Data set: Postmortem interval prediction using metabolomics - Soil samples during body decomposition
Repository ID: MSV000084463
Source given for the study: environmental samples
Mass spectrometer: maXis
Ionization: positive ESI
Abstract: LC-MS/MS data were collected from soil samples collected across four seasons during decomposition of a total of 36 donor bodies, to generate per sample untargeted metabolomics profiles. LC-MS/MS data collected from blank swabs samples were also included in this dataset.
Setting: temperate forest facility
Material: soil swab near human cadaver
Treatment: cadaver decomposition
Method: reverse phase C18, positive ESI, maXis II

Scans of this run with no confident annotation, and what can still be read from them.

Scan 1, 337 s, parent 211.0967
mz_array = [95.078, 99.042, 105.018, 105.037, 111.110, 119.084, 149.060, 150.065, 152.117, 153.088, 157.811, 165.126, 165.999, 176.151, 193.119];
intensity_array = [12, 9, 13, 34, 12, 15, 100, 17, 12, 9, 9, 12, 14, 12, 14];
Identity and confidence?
Ion formula probably C11H15O4+. A better scan would help confirm this.

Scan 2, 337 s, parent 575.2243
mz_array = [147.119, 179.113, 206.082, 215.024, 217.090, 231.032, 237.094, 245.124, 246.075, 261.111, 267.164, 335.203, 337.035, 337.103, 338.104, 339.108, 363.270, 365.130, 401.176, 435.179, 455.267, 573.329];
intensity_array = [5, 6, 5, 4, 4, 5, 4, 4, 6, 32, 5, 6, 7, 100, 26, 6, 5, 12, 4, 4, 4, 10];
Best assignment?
C31H36NaO9+; most likely C31H36O9 as [M+Na]+. No structure assigned. A better scan would help confirm this. (p = 0.73).
Peak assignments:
147.119: C11H15+
237.094: C9H17O7+

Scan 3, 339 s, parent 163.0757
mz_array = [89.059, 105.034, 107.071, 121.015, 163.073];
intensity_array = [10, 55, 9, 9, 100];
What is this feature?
The ion is C10H11O2+. A better scan would help confirm this. (p = 0.97).
Peak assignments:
105.034: C7H5O+
163.073: C10H11O2+ (precursor)
Possible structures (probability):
Benzoylacetone, CC(=O)CC(=O)c1ccccc1 as [M+H]+, p=15%
Allyl benzoate, C=CCOC(=O)c1ccccc1 as [M+H]+, p=10%
3-hydroxypropyl benzoate, O=C(OCCCO)c1ccccc1 as [M+H-H2O]+, p=3%
other, p=72%

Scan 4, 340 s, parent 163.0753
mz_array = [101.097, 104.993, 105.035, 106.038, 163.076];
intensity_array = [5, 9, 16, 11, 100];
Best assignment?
The ion is C10H11O2+. A better scan would help confirm this.

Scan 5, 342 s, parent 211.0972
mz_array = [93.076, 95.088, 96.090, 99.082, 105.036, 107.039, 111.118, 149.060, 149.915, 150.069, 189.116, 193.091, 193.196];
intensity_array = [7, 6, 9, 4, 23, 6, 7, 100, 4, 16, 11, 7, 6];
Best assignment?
[M+H]+ of C11H14O4, probably 2-(2-Hydroxyethoxy)ethyl benzoate, O=C(OCCOCCO)c1ccccc1. A better scan would help confirm this. (p = 0.77).
Peak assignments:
111.118: C8H15+
149.060: C9H9O2+ (*CCOC(=O)c1ccccc1)
Possible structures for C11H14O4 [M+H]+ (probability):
2-(2-Hydroxyethoxy)ethyl benzoate, O=C(OCCOCCO)c1ccccc1, p=77%
other, p=23%

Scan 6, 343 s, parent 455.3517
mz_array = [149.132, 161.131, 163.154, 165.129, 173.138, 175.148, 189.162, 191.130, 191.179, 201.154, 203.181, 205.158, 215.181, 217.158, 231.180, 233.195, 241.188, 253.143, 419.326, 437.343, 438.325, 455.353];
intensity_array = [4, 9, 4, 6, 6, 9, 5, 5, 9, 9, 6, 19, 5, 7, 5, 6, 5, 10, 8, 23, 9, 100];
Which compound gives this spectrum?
Ion formula probably C30H47O3+. (p = 0.89).
Peak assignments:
149.132: C11H17+
161.131: C12H17+
165.129: C11H17O+
175.148: C13H19+
189.162: C14H21+
191.179: C14H23+
203.181: C15H23+
205.158: C14H21O+
215.181: C16H23+
217.158: C15H21O+
419.326: C30H43O+
437.343: C30H45O2+
455.353: C30H47O3+ (precursor)
Possible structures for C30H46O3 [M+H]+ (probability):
Abruslactone A, CC12CC(OC1=O)C1(C)CCC3(C)C(=CCC4C5(C)CCC(O)C(C)(C)C5CCC43C)C1C2, p=13%
Melilotigenin B, CC1(C)CC(=O)C2(C)CCC3(C)C(=CCC4C5(C)CCC(=O)C(C)(CO)C5CCC43C)C2C1, p=4%
other, p=83%

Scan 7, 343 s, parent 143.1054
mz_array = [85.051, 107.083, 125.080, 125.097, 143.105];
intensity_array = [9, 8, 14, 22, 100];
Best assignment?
C8H15O2+; most likely C8H14O2 as [M+H]+. No structure assigned.

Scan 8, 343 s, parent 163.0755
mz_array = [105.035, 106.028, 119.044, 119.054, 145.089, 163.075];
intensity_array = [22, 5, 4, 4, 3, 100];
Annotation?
The ion is C10H11O2+. A better scan would help confirm this. (p = 0.97).
Peak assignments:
105.035: C7H5O+
163.075: C10H11O2+ (precursor)
Possible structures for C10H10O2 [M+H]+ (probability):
Allyl benzoate, C=CCOC(=O)c1ccccc1, p=12%
Benzoylacetone, CC(=O)CC(=O)c1ccccc1, p=8%
5-methylidene-4-oxatricyclo[5.2.1.02,6]dec-8-en-3-one, C=C1OC(=O)C2C3C=CC(C3)C12, p=8%
1-(7-methoxycyclohepta-1,3,4,6-tetraen-1-yl)ethanone, COC1=CC=C=CC=C1C(C)=O, p=4%
[6-(2-methoxyethenyl)cyclohexa-2,4-dien-1-ylidene]methanone, COC=CC1C=CC=CC1=C=O, p=4%
other, p=64%

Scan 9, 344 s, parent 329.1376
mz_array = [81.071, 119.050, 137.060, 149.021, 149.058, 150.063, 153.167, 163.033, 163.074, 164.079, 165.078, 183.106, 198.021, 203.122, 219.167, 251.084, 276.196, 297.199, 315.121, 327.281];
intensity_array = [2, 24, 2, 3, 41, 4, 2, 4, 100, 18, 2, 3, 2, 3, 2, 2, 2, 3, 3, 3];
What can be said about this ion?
[M+H]+ of C19H20O5; best candidate, uncertain: 2-(2-benzoyloxyethoxy)ethyl 4-methylbenzoate, Cc1ccc(C(=O)OCCOCCOC(=O)c2ccccc2)cc1. Likely class: Benzene and substituted derivatives. (p = 0.58).
Peak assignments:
119.050: C8H7O+
149.058: C9H9O2+
163.074: C10H11O2+
Possible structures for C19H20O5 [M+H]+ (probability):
2-(2-benzoyloxyethoxy)ethyl 4-methylbenzoate, Cc1ccc(C(=O)OCCOCCOC(=O)c2ccccc2)cc1, p=58%
other, p=42%

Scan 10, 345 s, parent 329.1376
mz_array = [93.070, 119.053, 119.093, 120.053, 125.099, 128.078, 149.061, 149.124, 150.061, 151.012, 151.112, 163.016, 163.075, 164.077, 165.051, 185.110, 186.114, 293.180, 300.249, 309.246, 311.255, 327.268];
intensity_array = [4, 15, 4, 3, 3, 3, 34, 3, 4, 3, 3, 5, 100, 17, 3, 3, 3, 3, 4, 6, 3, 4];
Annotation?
Ion formula probably C19H21O5+. A better scan would help confirm this. (p = 0.79).
Peak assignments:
149.061: C9H9O2+
163.075: C10H11O2+

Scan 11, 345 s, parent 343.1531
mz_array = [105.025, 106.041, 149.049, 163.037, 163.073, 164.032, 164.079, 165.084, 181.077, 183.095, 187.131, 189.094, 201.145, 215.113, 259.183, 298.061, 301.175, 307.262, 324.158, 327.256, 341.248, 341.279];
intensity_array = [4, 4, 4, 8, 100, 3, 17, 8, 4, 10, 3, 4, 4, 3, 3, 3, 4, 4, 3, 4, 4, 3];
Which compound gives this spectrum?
The ion is C20H23O5+. A better scan would help confirm this. Some main peaks are unassigned, so the spectrum may be mixed.

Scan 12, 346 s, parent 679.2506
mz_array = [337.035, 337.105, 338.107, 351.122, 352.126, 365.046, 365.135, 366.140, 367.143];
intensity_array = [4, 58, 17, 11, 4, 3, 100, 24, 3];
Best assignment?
[2M+Na]+ of C19H20O5; best candidate, uncertain: 2-(2-benzoyloxyethoxy)ethyl 4-methylbenzoate, Cc1ccc(C(=O)OCCOCCOC(=O)c2ccccc2)cc1. Likely class: Benzene and substituted derivatives. Another ion of the same compound would help confirm this. (p = 0.55)

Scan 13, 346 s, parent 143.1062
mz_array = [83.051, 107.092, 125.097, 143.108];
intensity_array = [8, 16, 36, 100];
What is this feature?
C8H15O2+; most likely C8H14O2 as [M+H]+. No structure assigned. (p = 0.87).
Peak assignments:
83.051: C5H7O+
125.097: C8H13O+
143.108: C8H15O2+ (precursor)
Possible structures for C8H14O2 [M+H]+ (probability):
3-ethyl-6-methyl-2,5-dioxabicyclo[2.2.1]heptane, CCC1OC2CC1OC2C, p=18%
2,5-dimethyl-3-hexyne-2,5-diol, CC(C)(O)C#CC(C)(C)O, p=10%
2-ethyl-2-methyloxan-3-one, CCC1(C)OCCCC1=O, p=9%
5-hydroxy-3,5-dimethylhex-3-en-2-one, CC(=O)C(C)=CC(C)(C)O, p=5%
other, p=58%

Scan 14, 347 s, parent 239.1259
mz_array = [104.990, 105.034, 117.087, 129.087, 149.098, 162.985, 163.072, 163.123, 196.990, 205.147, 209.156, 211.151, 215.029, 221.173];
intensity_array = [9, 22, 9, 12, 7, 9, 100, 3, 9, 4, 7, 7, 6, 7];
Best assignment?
The ion is C13H19O4+. A better scan would help confirm this. Some main peaks are unassigned, so the spectrum may be mixed.

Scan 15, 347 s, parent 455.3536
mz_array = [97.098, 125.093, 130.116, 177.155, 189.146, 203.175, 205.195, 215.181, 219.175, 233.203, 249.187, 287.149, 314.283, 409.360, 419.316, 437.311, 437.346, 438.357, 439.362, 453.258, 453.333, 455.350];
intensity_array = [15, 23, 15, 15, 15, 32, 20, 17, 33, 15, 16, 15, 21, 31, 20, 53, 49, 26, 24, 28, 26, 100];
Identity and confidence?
Ion formula probably C30H47O3+. A better scan would help confirm this. Some main peaks are unassigned, so the spectrum may be mixed.

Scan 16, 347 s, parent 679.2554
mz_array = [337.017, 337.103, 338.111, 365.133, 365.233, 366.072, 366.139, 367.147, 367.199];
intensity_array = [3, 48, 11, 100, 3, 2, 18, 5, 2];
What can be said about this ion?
C38H40NaO10+; most likely C19H20O5 as [2M+Na]+. No structure assigned. Another ion of the same compound would help confirm this. (p = 0.83)

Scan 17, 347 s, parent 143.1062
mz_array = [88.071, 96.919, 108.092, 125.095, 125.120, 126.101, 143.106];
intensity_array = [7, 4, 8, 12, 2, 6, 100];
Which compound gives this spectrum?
C8H15O2+; most likely C8H14O2 as [M+H]+. No structure assigned. (p = 0.86).
Peak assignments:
125.095: C8H13O+
143.106: C8H15O2+ (precursor)
Possible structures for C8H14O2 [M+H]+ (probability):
gamma-Octanolactone, CCCCC1CCC(=O)O1, p=15%
3-hydroxy-2,2,3-trimethylcyclopentan-1-one, CC1(O)CCC(=O)C1(C)C, p=5%
1-(2-methyloxolan-2-yl)propan-1-one, CCC(=O)C1(C)CCCO1, p=5%
other, p=75%

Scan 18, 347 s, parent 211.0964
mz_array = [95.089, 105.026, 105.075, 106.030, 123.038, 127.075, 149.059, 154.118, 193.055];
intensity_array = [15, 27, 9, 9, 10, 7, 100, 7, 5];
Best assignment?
[M+H]+ of C11H14O4, probably 2-(2-Hydroxyethoxy)ethyl benzoate, O=C(OCCOCCO)c1ccccc1. Likely class: Benzene and substituted derivatives. A better scan would help confirm this. (p = 0.77).
Peak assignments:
127.075: C7H11O2+
149.059: C9H9O2+ (*CCOC(=O)c1ccccc1)
Possible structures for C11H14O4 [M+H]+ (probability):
2-(2-Hydroxyethoxy)ethyl benzoate, O=C(OCCOCCO)c1ccccc1, p=77%
other, p=23%

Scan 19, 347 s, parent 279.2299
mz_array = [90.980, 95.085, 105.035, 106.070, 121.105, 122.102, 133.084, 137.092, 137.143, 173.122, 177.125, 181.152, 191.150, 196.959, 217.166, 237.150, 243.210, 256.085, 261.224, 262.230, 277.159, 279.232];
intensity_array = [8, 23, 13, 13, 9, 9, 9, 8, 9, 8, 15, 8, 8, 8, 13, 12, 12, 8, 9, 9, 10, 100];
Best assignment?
Ion formula probably C18H31O2+.

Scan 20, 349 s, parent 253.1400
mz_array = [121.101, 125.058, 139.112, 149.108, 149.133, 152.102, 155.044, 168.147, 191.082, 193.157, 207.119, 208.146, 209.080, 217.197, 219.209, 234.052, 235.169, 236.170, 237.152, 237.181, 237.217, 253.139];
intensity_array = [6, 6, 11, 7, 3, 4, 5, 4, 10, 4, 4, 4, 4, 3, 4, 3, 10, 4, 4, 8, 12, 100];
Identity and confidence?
Ion formula probably C12H22NaO4+. Another ion of the same compound would help confirm this.

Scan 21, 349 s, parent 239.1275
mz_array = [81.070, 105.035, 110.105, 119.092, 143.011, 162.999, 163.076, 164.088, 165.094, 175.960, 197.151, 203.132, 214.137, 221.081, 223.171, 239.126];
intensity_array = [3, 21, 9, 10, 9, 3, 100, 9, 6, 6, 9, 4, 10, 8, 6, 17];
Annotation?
C13H19O4+; most likely C13H18O4 as [M+H]+. No structure assigned. Likely class: Benzene and substituted derivatives. A better scan would help confirm this. (p = 0.93).
Peak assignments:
105.035: C7H5O+
163.076: C10H11O2+
239.126: C13H19O4+ (precursor)
Possible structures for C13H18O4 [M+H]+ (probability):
1-(2-hydroxypropoxy)propan-2-yl benzoate, CC(O)COCC(C)OC(=O)c1ccccc1, p=30%
3-(3-hydroxypropoxy)propyl benzoate, O=C(OCCCOCCCO)c1ccccc1, p=11%
2-(2-hydroxypropoxy)propyl benzoate, CC(O)COC(C)COC(=O)c1ccccc1, p=5%
1-(1-hydroxypropan-2-yloxy)propan-2-yl benzoate, CC(CO)OCC(C)OC(=O)c1ccccc1, p=5%
2-(1-hydroxypropan-2-yloxy)propyl benzoate, CC(CO)OC(C)COC(=O)c1ccccc1, p=3%
other, p=46%

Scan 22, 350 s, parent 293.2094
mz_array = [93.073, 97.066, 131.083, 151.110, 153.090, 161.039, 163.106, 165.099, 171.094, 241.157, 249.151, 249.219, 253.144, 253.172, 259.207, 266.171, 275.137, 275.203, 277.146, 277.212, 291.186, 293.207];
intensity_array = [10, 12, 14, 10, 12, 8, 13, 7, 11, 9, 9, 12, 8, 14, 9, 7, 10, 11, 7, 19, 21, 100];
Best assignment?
Mass differences fit CO2 to 249.219. No formula scored well. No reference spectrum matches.
